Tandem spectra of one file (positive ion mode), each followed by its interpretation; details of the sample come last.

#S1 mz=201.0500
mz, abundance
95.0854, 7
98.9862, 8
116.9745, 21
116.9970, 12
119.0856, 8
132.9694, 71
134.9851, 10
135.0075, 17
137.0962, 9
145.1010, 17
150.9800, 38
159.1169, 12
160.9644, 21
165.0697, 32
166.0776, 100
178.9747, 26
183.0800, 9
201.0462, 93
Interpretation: Not annotated. It comes off at 4.4 min.

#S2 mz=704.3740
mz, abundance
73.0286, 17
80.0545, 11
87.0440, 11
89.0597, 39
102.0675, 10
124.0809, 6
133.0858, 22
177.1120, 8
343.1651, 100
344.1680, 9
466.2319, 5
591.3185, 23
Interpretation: Low-mass fragments fit 133.0858 C6H13O3+, 89.0597 C4H9O2+, 87.0440 C4H7O2+, 73.0286 C3H5O2+. It comes off at 4.4 min.

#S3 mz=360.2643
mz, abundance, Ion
60.0812, 30, C3H10N+
67.0545, 19, C5H7+
69.0701, 7, C5H9+
81.0700, 100, C6H9+
82.0733, 43, 
85.0284, 41, C4H5O2+
86.0317, 8, 
95.0854, 91, C7H11+
96.0887, 50, 
137.1324, 51, C10H17+
138.1357, 49, 
144.1018, 9, C7H14NO2+
155.1429, 42, C10H19O+
156.1464, 42, 
169.0647, 8, C12H9O+
227.0703, 8, 
300.1880, 10, 
360.2644, 53, precursor
Interpretation: Best ion formula, uncertain: C21H34N3O2+. Confidence 0.52. It comes off at 4.4 min.

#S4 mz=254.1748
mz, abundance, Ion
81.0699, 39, C6H9+
95.0853, 39, C7H11+
107.0854, 30, C8H11+
109.1010, 27, C8H13+
116.9969, 32, 
119.0855, 28, C9H11+
133.1015, 23, C10H13+
135.0078, 39, 
152.9737, 52, 
157.1015, 28, C12H13+ loss of C2H11NO3
159.0189, 33, 
159.1168, 23, C12H15+ loss of C2H9NO3
161.1320, 40, C12H17+ loss of C2H7NO3
170.9840, 38, 
177.0295, 100, 
179.1429, 35, C12H19O+ loss of C2H5NO2
194.9958, 46, 
213.0065, 23, 
Interpretation: Best ion formula, uncertain: C14H24NO3+. Confidence 0.63. It comes off at 4.8 min.

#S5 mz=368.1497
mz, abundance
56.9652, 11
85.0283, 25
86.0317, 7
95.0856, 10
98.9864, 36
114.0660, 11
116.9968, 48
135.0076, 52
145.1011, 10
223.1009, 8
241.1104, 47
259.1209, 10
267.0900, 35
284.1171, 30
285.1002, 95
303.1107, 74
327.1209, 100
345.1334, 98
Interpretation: Low-mass fragments fit 145.1011 C11H13+, 114.0660 C4H8N3O+, 95.0856 C7H11+, 85.0283 C4H5O2+. It comes off at 4.9 min.

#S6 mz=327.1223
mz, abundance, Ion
60.0813, 10, 
69.0702, 15, C5H9+
81.0700, 10, C6H9+
83.0857, 11, C6H11+
85.0284, 100, C4H5O2+
85.0650, 9, C5H9O+
95.0854, 14, C7H11+
97.1012, 12, C7H13+
107.0856, 10, C8H11+
109.1010, 12, C8H13+
121.1011, 12, C9H13+
123.1170, 11, 
130.0498, 35, 
133.1014, 9, C10H13+
135.0076, 9, 
147.1174, 10, C11H15+
285.1005, 10, 
303.1102, 16, 
Interpretation: Best ion formula, uncertain: C19H19O5+. This ion alone may not settle the call. Confidence 0.88. It comes off at 4.9 min.

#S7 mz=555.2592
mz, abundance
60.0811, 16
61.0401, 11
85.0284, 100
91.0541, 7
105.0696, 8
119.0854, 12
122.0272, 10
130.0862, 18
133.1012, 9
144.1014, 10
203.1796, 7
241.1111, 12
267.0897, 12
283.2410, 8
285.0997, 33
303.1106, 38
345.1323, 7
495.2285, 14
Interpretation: Low-mass fragments fit 133.1012 C10H13+, 130.0862 C6H12NO2+, 119.0854 C9H11+, 105.0696 C8H9+, 91.0541 C7H7+, 85.0284 C4H5O2+, 60.0811 C3H10N+. It comes off at 4.9 min.

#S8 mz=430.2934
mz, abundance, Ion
60.0813, 29, C3H10N+
69.0703, 15, C5H9+
76.0395, 53, C2H6NO2+
81.0700, 43, C6H9+
85.0285, 100, C4H5O2+
93.0700, 29, C7H9+
95.0855, 50, C7H11+
107.0856, 15, C8H11+
109.1012, 40, C8H13+
114.0660, 18, 
119.0854, 42, C9H11+
121.1007, 54, C9H13+
123.1168, 19, C9H15+
133.0649, 31, C9H9O+
135.1165, 41, C10H15+
227.1799, 17, C17H23+
337.2522, 60, C24H33O+ loss of C2H7NO3
412.2848, 75, C26H38NO3+ loss of H2O
Interpretation: Composition C26H40NO4+; not identified further. Likely class: Steroids and steroid derivatives. This scan alone may not settle the call. Confidence 0.96. It comes off at 4.9 min.

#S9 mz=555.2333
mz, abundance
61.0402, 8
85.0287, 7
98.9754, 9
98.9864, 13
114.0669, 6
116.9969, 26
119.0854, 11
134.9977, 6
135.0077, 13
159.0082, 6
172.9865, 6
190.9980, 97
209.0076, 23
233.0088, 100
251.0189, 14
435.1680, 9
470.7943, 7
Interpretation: Low-mass fragments fit 119.0854 C9H11+, 85.0287 C4H5O2+. It comes off at 5.1 min.

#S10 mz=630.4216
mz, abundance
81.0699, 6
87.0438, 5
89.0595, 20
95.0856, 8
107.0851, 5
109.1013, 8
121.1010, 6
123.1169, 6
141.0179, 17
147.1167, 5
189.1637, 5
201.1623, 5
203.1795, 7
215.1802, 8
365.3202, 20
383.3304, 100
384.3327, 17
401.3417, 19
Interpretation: C33H60NO10+; most likely C33H56O10 as [M+NH4]+. No structure assigned. Some main peaks are unassigned, so the spectrum may be mixed. It comes off at 5.1 min.

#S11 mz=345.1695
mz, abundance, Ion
81.0700, 15, C6H9+
95.0854, 5, C7H11+
99.0440, 86, C5H7O2+
123.1167, 5, C9H15+
209.0445, 100, C10H9O5+
285.2046, 4, 
Interpretation: Best ion formula, uncertain: C20H25O5+. Likely class: Prenol lipids. Confidence 0.88. It comes off at 5.2 min.

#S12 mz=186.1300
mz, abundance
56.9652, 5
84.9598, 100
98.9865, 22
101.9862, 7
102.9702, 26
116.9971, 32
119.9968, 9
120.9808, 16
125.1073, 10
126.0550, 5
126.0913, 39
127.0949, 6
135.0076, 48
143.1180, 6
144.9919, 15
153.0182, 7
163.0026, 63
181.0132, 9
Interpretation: Unassigned. It comes off at 5.4 min.

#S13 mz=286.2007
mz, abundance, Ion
61.0401, 11, 
81.0700, 11, C6H9+
85.0284, 100, C4H5O2+
133.0650, 12, C9H9O+
135.0442, 46, C8H7O2+
165.9480, 6, 
215.9541, 6, 
227.1264, 8, 
237.1187, 7, 
240.9117, 8, 
286.2009, 42, precursor
Interpretation: Best ion formula, uncertain: C15H28NO4+. Confidence 0.74. It comes off at 5.4 min.

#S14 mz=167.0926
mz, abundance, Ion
68.0498, 5, C4H6N+ loss of C3H5N3O
83.0605, 8, C4H7N2+ loss of C3H4N2O
122.0710, 6, C6H8N3+ loss of CH3NO
123.0744, 22, 
124.0505, 7, C5H6N3O+ loss of C2H5N
124.0868, 91, C6H10N3+ loss of HNCO
125.0343, 5, 
125.0821, 100, C5H9N4+ loss of C2H2O
125.1069, 4, 
167.0932, 18, precursor
Interpretation: C7H11N4O+; most likely C7H10N4O as [M+H]+. No structure assigned. Confidence 0.88. It comes off at 11.5 min.
Structure candidates for C7H10N4O [M+H]+, most likely first: N-(2-amino-6-methylpyrimidin-4-yl)acetamide, CC(=O)Nc1cc(C)nc(N)n1 (29%) | CC(=O)Nc1nc(C)nc(C)n1 (in silico) (5%) | other (66%)

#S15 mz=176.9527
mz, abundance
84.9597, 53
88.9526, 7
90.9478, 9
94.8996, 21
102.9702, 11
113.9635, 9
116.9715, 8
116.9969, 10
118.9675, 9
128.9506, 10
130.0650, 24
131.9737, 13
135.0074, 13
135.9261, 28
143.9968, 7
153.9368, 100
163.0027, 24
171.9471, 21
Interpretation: Reads as inorganic or metal-containing ion. Confidence 0.80. It comes off at 11.9 min.

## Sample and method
Organism: Homo sapiens
Instrument: Q Exactive
Preparation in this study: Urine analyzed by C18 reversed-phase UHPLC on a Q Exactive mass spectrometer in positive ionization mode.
Sample: clinical group: healthy; material: urine; method: C18 RP-UHPLC positive mode, Q Exactive
Project: SEED Grants - - Urine
Accession: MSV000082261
